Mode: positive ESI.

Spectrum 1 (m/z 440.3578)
strong (>30%): 60.0561 89.0597 [C4H9O2+] 97.1014 [C7H13+] 133.0858 [C6H13O3+] 239.1484 [C10H23O6+] 405.3202 [C22H45O6+ loss of H2O + NH3]
medium (5-30%): 55.0548 [C4H7+] 57.0702 [C4H9+] 59.0609 69.0701 [C5H9+] 75.8727 80.9481 81.0699 [C6H9+] 87.0439 [C4H7O2+] 105.0700 [C8H9+] 109.1015 [C8H13+] 111.1167 [C8H15+] 121.1021 [C9H13+] 123.1168 [C9H15+] 177.1120 [C8H17O4+] 217.2388 221.1036 249.8505 251.8491 394.2433
Result: Ion C22H50NO7+, likely [M+NH4]+ of C22H46O7; structure open. RT = 3.7 min.
Chance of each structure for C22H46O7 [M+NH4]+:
- CCCCCCCCCCC(O)COCCOCCOCCOCCOCCO 0.30
- OCCCCCCCCCCCCOCCOCCOCCOCCOCCO 0.09
- other 0.61

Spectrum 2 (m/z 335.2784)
strong (>30%): 69.0702 [C5H9+] 83.0857 [C6H11+] 89.0597 97.1012 [C7H13+] 111.1168 [C8H15+] 133.0859 151.0965 [C6H15O4+ loss of C12H24O]
medium (5-30%): 55.0547 [C4H7+] 57.0703 [C4H9+] 67.0546 [C5H7+] 71.0858 [C5H11+] 79.0544 [C6H7+] 81.0700 [C6H9+] 85.1012 [C6H13+] 87.0442 [C4H7O2+] 91.0543 [C7H7+] 93.0699 [C7H9+] 95.0856 [C7H11+] 105.0698 [C8H9+] 107.0702 [C4H11O3+] 109.1012 [C8H13+] 317.2104
weak (<5%): 95.0491 [C6H7O+] 119.0851 [C9H11+]
Result: Ion C18H39O5+, likely [M+H]+ of C18H38O5; structure open. RT = 3.7 min.
Chance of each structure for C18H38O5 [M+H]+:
- 12-[2-[2-(2-hydroxyethoxy)ethoxy]ethoxy]dodecan-1-ol, OCCCCCCCCCCCCOCCOCCOCCO 0.08
- 1-[2-[2-(2-hydroxyethoxy)ethoxy]ethoxy]dodecan-2-ol, CCCCCCCCCCC(O)COCCOCCOCCO 0.07
- CCCCCCCCCCCC(O)OCCOCCOCCO (in silico) 0.03
- other 0.82

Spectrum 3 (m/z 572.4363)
strong (>30%): 89.0597 [C4H9O2+] 133.0858 [C6H13O3+]
medium (5-30%): 55.0547 [C4H7+] 69.0702 [C5H9+] 81.0700 [C6H9+] 83.0856 [C6H11+] 87.0440 [C4H7O2+] 95.0854 [C7H11+] 97.1011 [C7H13+] 109.1012 [C8H13+] 111.1167 [C8H15+] 177.1121 [C8H17O4+] 371.2275 [C16H35O9+] 537.4001 [C28H57O9+ loss of H2O + NH3]
weak (<5%): 57.0703 [C4H9+] 67.0545 71.0858 73.0650 85.1012 123.1166 221.1382 447.3460
Result: Ion C28H62NO10+, likely [M+NH4]+ of C28H58O10; structure open. RT = 3.7 min.
Chance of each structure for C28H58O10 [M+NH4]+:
- CCCCCCCCCCC(O)COCCOCCOCCOCCOCCOCCOCCOCCO 0.19
- OCCCCCCCCCCCCOCCOCCOCCOCCOCCOCCOCCOCCO (in silico) 0.11
- other 0.70

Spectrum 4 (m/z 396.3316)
strong (>30%): 69.0701 [C5H9+] 89.0597 [C4H9O2+] 97.1011 [C7H13+] 133.0859 [C6H13O3+] 195.1225 [C8H19O5+] 361.2951 [C20H41O5+ loss of H2O + NH3]
medium (5-30%): 55.0547 [C4H7+] 57.0704 [C4H9+] 71.0858 [C5H11+] 81.0700 [C6H9+] 83.0856 [C6H11+] 85.1011 [C6H13+] 87.0440 [C4H7O2+] 95.0856 [C7H11+] 107.0703 [C4H11O3+] 111.1167 [C8H15+] 151.0966 [C6H15O4+] 177.1120 [C8H17O4+]
weak (<5%): 67.0546 91.0544 [C7H7+]
Result: Ion C20H46NO6+, likely [M+NH4]+ of C20H42O6; structure open. RT = 3.7 min.
Chance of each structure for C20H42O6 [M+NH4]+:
- CCCCCCCCCCC(O)COCCOCCOCCOCCO 0.23
- OCCCCCCCCCCCCOCCOCCOCCOCCO 0.06
- other 0.71

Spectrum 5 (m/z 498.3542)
strong (>30%): 104.1069 [C5H14NO+]
medium (5-30%): 86.0965 [C5H12N+] 124.9998 [C2H6O4P+] 184.0733 [C5H15NO4P+] 498.3556 [C24H53NO7P+ (precursor)]
Result: Ion C24H53NO7P+, likely [M+H]+ of C24H52NO7P; structure open. RT = 3.8 min.
Chance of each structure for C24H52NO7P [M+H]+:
- 1-O-(1-hydroxyhexadecyl)-glycero-3-phosphocholine, CCCCCCCCCCCCCCCC(O)OCC(O)COP(=O)([O-])OCC[N+](C)(C)C 0.30
- CCCCCCCCCCCCCCC(O)COCC(O)COP(=O)([O-])OCC[N+](C)(C)C (in silico) 0.03
- other 0.67

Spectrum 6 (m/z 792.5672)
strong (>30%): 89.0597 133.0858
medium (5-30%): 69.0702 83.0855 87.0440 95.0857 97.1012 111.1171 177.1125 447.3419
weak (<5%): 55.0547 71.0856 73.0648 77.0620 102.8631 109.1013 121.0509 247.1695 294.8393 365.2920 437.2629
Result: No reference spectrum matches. Formula: undetermined. Small ions: 133.0858 C6H13O3+, 111.1171 C8H15+, 97.1012 C7H13+, 95.0857 C7H11+, 89.0597 C4H9O2+, 87.0440 C4H7O2+, 83.0855 C6H11+, 69.0702 C5H9+. RT = 3.8 min

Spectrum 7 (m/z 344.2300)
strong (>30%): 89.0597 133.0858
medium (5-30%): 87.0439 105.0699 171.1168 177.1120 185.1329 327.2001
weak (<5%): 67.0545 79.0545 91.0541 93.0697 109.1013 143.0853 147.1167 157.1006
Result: Best ion formula, uncertain: C22H31O3+. What was isolated is the M+1 isotope of that ion. RT = 3.8 min

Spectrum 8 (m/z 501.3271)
strong (>30%): 84.0444 [C4H6NO+] 87.0553 [C3H7N2O+] 101.0709 [C4H9N2O+] 119.0854 [C9H11+] 216.0979 [C8H14N3O4+] 268.2266 [C16H30NO2+]
medium (5-30%): 57.0705 [C4H9+] 71.0860 [C5H11+] 87.0917 [C4H11N2+] 88.0757 [C4H10NO+] 88.1121 [C5H14N+] 89.0597 104.1070 [C5H14NO+] 106.0499 [C3H8NO3+] 129.0656 [C5H9N2O2+] 133.0864 135.0807 [C9H11O+] 198.0885 199.0713 [C8H11N2O4+] 211.2054 [C14H27O+] 217.0818 [C8H13N2O5+] 234.1087 [C8H16N3O5+] 240.2318 [C15H30NO+] 256.0930 [C10H14N3O5+] 285.2533 [C16H33N2O2+] 483.3208
Result: Best ion formula, uncertain: C24H45N4O7+. RT = 3.9 min

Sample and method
Source given for the study: environmental samples
Instrument: Q Exactive
Preparation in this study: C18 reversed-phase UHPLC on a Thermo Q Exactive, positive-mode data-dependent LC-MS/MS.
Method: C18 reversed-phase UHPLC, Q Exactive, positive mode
Dataset: EMP 500 Metabolomics
Tags: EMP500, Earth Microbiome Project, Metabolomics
